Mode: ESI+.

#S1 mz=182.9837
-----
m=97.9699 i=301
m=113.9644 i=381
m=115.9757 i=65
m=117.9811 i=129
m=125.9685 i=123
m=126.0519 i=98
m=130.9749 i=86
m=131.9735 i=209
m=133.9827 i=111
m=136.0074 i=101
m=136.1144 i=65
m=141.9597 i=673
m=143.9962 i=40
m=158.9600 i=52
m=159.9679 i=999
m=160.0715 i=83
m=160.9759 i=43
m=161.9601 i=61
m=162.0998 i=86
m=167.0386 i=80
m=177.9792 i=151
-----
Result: Likely inorganic or metal-containing ion. Confidence 0.80. Retention time: 1.3 min.

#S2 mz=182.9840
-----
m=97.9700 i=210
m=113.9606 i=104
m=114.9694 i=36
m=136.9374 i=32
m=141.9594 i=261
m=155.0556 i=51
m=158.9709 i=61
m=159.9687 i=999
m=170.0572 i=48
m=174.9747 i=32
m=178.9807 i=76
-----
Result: Likely inorganic or metal-containing ion. Confidence 0.80. Retention time: 1.3 min.

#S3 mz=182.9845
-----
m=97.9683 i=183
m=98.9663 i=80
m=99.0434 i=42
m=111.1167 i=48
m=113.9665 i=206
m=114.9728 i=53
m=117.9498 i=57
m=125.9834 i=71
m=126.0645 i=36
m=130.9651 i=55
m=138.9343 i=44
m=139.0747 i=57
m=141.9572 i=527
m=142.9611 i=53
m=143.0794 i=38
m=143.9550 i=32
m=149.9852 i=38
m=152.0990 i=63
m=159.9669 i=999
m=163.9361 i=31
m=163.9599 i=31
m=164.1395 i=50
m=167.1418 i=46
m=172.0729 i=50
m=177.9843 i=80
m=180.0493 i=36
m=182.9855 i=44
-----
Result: Likely inorganic or metal-containing ion. Confidence 0.80. Retention time: 1.4 min.

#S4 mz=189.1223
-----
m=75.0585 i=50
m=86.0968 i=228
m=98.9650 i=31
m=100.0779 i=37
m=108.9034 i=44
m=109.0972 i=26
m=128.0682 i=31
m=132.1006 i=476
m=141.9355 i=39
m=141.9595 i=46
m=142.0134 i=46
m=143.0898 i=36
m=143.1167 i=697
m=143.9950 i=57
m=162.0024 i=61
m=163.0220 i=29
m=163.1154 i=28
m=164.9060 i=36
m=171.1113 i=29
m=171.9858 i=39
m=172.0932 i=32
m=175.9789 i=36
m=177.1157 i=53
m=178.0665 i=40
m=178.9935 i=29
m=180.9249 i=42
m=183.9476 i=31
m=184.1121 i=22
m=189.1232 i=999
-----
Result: Ion C8H17N2O3+, likely [M+H]+ of C8H16N2O3; structure open. Class: Carboxylic acids and derivatives. A better scan would help confirm this. Confidence 0.93. Retention time: 1.4 min.
Chance of each structure for C8H16N2O3 [M+H]+: 0.15 Gly-Ile, CCC(C)C(NC(=O)CN)C(=O)O; 0.85 other
Peak assignments: 86.0968 C5H12N+; 132.1006 C6H14NO2+ (loss of C2H3NO); 143.1167 C7H15N2O+ (loss of CH2O2); 171.1113 C8H15N2O2+ (loss of H2O); 189.1232 precursor

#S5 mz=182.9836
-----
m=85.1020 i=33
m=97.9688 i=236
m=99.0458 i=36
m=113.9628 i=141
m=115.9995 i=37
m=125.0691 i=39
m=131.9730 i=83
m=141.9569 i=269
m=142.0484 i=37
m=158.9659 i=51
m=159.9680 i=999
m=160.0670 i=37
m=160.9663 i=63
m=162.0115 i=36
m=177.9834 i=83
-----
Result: Likely inorganic or metal-containing ion. Confidence 0.80. Retention time: 1.4 min.

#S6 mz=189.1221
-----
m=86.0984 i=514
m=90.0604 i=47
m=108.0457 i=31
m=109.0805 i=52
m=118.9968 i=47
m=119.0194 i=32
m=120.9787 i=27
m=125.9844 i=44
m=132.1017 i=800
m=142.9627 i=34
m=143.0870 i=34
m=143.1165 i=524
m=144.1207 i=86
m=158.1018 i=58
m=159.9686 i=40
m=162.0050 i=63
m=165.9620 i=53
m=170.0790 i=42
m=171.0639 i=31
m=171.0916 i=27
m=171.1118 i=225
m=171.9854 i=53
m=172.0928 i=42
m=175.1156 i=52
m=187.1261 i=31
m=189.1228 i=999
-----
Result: [M+H]+ of C8H16N2O3; probably Gly-Leu, CC(C)CC(NC(=O)CN)C(=O)O or a near isomer. Class: Carboxylic acids and derivatives. A better scan would help confirm this. Confidence 0.76. Retention time: 1.4 min.
Chance of each structure for C8H16N2O3 [M+H]+: 0.76 Gly-Leu, CC(C)CC(NC(=O)CN)C(=O)O; 0.03 Gly-Ile, CCC(C)C(NC(=O)CN)C(=O)O; 0.21 other
Peak assignments: 132.1017 C6H14NO2+ (loss of C2H3NO); 143.1165 C7H15N2O+ (loss of CH2O2); 171.1118 C8H15N2O2+ (loss of H2O); 189.1228 precursor

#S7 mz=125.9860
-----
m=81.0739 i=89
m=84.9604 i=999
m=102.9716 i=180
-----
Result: Reads as calcium adduct ion (CaC3H4NO2+). Confidence 0.65. Retention time: 1.4 min.

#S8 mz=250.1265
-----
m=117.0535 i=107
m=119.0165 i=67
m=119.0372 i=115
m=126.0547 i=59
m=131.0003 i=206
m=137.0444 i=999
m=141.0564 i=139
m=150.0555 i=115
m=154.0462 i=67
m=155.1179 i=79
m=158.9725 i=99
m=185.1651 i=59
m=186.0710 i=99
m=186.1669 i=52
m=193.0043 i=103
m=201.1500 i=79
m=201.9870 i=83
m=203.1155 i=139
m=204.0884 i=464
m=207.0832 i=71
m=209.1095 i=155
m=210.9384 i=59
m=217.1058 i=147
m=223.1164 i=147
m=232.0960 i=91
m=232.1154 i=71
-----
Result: [M+H]+ of C10H19NO6; best candidate, uncertain: CCOC1OC(CO)C(O)C(O)C1NC(C)=O. Class: Organooxygen compounds. A better scan would help confirm this. Confidence 0.61. Retention time: 1.4 min.
Chance of each structure for C10H19NO6 [M+H]+: 0.61 CCOC1OC(CO)C(O)C(O)C1NC(C)=O; 0.03 COC1OC(CO)C(O)C(OC)C1NC(C)=O; 0.36 other
Peak assignments: 117.0535 C5H9O3+; 126.0547 C6H8NO2+; 137.0444 C4H9O5+; 150.0555 C8H8NO2+; 223.1164 C9H19O6+ (loss of HCN); 232.1154 C10H18NO5+ (loss of H2O)

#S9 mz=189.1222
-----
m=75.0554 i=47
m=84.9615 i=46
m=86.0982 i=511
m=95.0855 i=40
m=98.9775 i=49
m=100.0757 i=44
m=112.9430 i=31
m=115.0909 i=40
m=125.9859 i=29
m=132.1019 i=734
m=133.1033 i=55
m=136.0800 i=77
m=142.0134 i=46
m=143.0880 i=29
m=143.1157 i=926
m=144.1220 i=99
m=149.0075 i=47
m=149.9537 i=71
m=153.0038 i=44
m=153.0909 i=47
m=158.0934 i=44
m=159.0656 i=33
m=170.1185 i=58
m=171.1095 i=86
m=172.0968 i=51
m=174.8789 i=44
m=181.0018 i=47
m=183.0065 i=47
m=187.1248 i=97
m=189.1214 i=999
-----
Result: Ion formula C8H17N2O3+; adduct and structure open. A better scan would help confirm this. Retention time: 1.4 min.

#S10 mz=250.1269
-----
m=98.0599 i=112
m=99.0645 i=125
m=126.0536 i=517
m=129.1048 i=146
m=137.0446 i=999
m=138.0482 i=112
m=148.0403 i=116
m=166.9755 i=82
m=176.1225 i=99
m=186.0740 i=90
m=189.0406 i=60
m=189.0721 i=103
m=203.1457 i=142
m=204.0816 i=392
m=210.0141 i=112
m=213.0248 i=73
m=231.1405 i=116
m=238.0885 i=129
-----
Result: [M+H]+ of C10H19NO6; best candidate, uncertain: CCOC1OC(CO)C(O)C(O)C1NC(C)=O. Class: Organooxygen compounds. A better scan would help confirm this. Confidence 0.61. Retention time: 1.4 min.
Chance of each structure for C10H19NO6 [M+H]+: 0.61 CCOC1OC(CO)C(O)C(O)C1NC(C)=O; 0.03 COC1OC(CO)C(O)C(OC)C1NC(C)=O; 0.36 other
Peak assignments: 98.0599 C5H8NO+; 126.0536 C6H8NO2+; 137.0446 C4H9O5+; 186.0740 C8H12NO4+ (loss of C2H8O2)

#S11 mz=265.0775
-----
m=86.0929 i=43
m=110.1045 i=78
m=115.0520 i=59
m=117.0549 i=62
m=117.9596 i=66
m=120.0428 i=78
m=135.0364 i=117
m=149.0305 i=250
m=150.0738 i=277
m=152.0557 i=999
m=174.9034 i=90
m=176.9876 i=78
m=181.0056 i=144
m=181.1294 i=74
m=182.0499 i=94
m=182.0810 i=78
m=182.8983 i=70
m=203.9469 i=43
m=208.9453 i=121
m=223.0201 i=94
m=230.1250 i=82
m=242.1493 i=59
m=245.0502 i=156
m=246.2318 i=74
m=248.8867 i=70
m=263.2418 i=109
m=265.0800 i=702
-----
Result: Best ion formula, uncertain: C10H14N2NaO5+. Another ion of the same compound would help confirm this. Confidence 0.61. Retention time: 1.5 min.
Peak assignments: 117.0549 C5H9O3+; 149.0305 C5H6N2NaO2+; 152.0557 C4H10NO5+; 182.0810 C9H12NO3+ (loss of CH2NNaO2); 265.0800 precursor

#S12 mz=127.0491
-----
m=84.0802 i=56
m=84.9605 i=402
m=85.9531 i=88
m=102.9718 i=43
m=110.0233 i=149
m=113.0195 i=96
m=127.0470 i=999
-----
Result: Precursor loses NH3 to 110.0233. Low-mass fragments fit 110.0233 C5H4NO2+. Retention time: 1.5 min.

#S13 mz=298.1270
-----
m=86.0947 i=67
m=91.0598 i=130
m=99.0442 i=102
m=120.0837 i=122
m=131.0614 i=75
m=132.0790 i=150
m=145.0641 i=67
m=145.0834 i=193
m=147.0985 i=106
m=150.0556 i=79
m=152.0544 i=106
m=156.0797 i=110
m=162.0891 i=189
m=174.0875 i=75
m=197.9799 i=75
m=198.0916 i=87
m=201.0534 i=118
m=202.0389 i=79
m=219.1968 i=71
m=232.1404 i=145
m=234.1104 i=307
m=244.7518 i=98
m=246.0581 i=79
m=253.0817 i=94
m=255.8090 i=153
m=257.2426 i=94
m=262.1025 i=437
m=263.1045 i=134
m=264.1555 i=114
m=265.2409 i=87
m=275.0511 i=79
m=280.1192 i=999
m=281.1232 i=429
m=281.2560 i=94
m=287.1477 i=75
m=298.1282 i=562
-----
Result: Best ion formula, uncertain: C14H20NO6+. Retention time: 1.5 min.

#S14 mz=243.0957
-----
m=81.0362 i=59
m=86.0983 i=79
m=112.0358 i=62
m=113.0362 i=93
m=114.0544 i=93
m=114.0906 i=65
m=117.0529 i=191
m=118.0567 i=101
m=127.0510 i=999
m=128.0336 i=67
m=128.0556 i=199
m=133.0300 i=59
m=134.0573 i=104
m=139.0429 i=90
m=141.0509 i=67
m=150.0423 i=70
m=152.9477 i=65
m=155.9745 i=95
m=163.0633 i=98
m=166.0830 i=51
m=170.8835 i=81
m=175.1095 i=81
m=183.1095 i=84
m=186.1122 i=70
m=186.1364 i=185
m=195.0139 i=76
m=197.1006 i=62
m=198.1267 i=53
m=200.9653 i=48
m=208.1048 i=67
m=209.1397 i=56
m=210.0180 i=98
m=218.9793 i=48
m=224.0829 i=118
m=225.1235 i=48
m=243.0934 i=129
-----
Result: Best ion formula, uncertain: C10H15N2O5+. Confidence 0.86. Retention time: 1.5 min.
Chance of each structure for C10H14N2O5 [M+H]+: 0.11 Thymidine, Cc1cn(C2CC(O)C(CO)O2)c(=O)[nH]c1=O; 0.89 other
Peak assignments: 114.0544 C5H8NO2+; 114.0906 C6H12NO+; 117.0529 C5H9O3+; 127.0510 C5H7N2O2+; 128.0336 C5H6NO3+; 141.0509 C2H9N2O5+

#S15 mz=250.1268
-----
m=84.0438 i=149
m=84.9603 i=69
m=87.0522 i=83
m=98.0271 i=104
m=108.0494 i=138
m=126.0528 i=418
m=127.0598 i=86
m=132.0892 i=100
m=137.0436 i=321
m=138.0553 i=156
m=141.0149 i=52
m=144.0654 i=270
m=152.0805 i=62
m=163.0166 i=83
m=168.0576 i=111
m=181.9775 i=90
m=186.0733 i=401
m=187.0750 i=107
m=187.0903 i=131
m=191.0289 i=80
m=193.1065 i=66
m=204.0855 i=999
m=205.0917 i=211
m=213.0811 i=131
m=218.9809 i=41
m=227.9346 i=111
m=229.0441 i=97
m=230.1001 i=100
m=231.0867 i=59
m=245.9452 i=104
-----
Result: Best ion formula, uncertain: C10H20NO6+. A better scan would help confirm this. Retention time: 1.5 min.

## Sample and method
Source: Mus musculus
Mass spectrometer: maXis
Preparation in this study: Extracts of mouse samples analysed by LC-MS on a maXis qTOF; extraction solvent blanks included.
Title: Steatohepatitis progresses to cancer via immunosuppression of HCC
